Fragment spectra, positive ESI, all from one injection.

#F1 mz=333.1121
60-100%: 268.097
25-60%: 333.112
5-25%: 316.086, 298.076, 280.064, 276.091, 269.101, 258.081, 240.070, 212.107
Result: Likely metal adduct ion. Retention time: 9.6 min.

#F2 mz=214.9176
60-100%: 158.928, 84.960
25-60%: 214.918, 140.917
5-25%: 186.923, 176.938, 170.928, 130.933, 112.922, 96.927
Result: Likely inorganic or metal-containing ion. Retention time: 1.5 min.

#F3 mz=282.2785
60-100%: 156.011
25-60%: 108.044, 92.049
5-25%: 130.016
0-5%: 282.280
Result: Ion formula probably C18H36NO+. Much of the strong signal is not assigned to this ion. Retention time: 4.3 min.

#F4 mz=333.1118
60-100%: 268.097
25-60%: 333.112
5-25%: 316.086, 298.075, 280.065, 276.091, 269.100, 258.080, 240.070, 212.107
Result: Likely metal adduct ion. Retention time: 9.6 min.

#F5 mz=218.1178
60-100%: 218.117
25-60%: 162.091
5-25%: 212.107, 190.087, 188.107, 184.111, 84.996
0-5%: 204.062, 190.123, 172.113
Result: [M+H]+ of C13H15NO2; best candidate, uncertain: O=Cc1cc2c3c(c1O)CCCN3CCC2. Retention time: 9.5 min.
Assigned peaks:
- 162.091 = C10H12NO+
- 172.113 = C12H14N+
- 188.107 = C12H14NO+
- 190.087 = C11H12NO2+
- 190.123 = C12H16NO+
- 218.117 = C13H16NO2+ precursor
Structure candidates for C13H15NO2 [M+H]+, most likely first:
- 0.52 O=Cc1cc2c3c(c1O)CCCN3CCC2
- 0.03 O=CN1CCCc2ccc3c(c21)CCCO3 (in silico)
- 0.03 O=COc1cc2c3c(c1)CCCN3CCC2 (in silico)
- 0.42 other

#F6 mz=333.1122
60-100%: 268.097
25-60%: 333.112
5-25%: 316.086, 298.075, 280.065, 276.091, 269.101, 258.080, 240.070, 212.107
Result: Likely metal adduct ion. Retention time: 9.5 min.

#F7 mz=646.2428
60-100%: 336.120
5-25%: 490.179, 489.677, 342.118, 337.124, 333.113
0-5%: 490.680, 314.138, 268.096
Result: Candidate ion formulas, none certain: C39H36NO8+ 0.12. Retention time: 9.6 min.

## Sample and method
Mass spectrometer: impact II
Run details: method: positive mode, impact II; run type: standard
Dataset: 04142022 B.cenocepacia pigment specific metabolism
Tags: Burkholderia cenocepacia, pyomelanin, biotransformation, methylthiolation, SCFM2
